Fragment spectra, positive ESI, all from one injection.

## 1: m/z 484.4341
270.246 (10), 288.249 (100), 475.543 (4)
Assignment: Ion formula probably C29H58NO4+. A better scan would help confirm this. Some main peaks are unassigned, so the spectrum may be mixed. Elutes at 1471 s.

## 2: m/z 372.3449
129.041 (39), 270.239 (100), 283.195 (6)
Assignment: Ion formula probably C22H46NO3+. Some main peaks are unassigned, so the spectrum may be mixed. Elutes at 1476 s.

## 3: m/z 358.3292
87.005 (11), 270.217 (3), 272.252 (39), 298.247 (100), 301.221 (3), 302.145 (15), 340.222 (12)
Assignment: Ion formula probably C21H44NO3+. A better scan would help confirm this. Elutes at 1479 s.

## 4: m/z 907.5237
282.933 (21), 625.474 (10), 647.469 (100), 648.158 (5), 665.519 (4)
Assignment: Ion C47H81NaO13P+, likely [M+Na]+ of C47H81O13P; structure open. A better scan would help confirm this. (p = 0.76). Elutes at 1480 s.

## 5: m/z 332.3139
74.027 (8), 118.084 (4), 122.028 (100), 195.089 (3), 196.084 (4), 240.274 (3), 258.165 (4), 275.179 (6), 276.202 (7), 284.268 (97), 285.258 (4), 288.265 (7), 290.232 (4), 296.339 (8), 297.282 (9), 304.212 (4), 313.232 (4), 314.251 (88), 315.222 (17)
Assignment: Ion formula probably C19H42NO3+. Elutes at 1486 s.

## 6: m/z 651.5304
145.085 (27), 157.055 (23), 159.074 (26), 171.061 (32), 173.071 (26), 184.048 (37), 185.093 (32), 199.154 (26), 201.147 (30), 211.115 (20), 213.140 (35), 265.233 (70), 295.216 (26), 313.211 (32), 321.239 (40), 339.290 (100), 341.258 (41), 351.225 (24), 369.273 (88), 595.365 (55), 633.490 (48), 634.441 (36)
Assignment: Composition C43H71O4+; not identified further. A better scan would help confirm this. Some main peaks are unassigned, so the spectrum may be mixed. Elutes at 1487 s.

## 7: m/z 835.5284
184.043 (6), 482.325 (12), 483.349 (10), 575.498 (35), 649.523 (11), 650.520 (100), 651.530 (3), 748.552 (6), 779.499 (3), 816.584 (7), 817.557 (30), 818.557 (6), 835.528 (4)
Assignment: Ion formula probably C43H80O13P+. (p = 0.58). Elutes at 1489 s.
Peak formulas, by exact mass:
  835.528: C43H80O13P+ precursor
  649.523: C36H73O9+
  575.498: C37H67O4+
  483.349: C24H51O9+

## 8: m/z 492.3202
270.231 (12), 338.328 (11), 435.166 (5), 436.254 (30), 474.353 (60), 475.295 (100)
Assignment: Ion formula probably C28H47NO4P+. Another ion of the same compound would help confirm this. (p = 0.58). Elutes at 1490 s.
Peak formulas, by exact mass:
  475.295: C28H44O4P+

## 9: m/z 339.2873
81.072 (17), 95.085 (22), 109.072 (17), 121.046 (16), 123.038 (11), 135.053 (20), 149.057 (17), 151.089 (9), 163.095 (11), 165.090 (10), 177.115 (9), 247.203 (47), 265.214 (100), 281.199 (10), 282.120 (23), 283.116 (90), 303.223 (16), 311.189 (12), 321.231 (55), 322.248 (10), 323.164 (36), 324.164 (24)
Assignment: Ion formula probably C21H39O3+. Some main peaks are unassigned, so the spectrum may be mixed. Elutes at 1496 s.

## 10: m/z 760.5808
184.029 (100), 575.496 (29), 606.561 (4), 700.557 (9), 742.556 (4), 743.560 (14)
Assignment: Ion formula probably C42H83NO8P+. (p = 0.88). Elutes at 1499 s.
Peak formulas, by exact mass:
  743.560: C42H80O8P+
  700.557: C40H79NO6P+

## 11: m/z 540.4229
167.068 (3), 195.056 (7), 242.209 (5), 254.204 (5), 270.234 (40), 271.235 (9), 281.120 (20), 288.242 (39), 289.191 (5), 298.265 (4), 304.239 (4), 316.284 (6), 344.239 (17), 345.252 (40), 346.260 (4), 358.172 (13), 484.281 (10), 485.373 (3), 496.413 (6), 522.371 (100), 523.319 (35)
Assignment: Ion formula probably C31H58NO6+. A better scan would help confirm this. Elutes at 1500 s.

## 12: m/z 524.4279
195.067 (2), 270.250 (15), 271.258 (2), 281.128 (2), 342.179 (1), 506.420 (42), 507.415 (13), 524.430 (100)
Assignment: Ion formula probably C31H58NO5+. A better scan would help confirm this. (p = 0.69). Elutes at 1505 s.
Peak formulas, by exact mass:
  524.430: C31H58NO5+ precursor
  506.420: C31H56NO4+

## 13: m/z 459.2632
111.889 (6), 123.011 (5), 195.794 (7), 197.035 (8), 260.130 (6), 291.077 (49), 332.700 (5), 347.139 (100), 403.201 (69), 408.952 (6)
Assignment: Ion formula probably C27H40O4P+. (p = 0.54). Elutes at 1506 s.
Peak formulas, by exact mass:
  403.201: C23H32O4P+
  347.139: C19H24O4P+
  291.077: C15H16O4P+
  197.035: C9H10O3P+

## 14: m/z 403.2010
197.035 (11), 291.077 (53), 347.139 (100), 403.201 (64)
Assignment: Ion formula probably C23H32O4P+. (p = 0.60). Elutes at 1506 s.
Possible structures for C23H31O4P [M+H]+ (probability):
  Cc1cc2c(c(C(C)(C)C)c1)OP(=O)(O)Oc1c(cc(C)cc1C(C)(C)C)C2, p=31%
  not listed, p=69%
Peak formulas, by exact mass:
  403.201: C23H32O4P+ precursor
  347.139: C19H24O4P+
  291.077: C15H16O4P+
  197.035: C9H10O3P+

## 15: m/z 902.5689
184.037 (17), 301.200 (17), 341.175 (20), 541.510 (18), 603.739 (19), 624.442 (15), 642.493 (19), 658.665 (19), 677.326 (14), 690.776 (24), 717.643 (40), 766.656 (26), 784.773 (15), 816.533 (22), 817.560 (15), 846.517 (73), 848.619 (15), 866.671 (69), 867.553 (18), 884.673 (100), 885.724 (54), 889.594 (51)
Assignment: Ion formula probably C47H85NO13P+. A better scan would help confirm this. Elutes at 1515 s.

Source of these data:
Organism: Homo sapiens
Acquired on: LTQ Orbitrap Velos
Preparation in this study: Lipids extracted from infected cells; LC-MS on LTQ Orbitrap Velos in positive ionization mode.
Dose: MOI 5
Material: cells
Time: 36 h post-infection
Method: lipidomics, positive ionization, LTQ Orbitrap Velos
Strain: 2B4
Treatment: mock infection
Title: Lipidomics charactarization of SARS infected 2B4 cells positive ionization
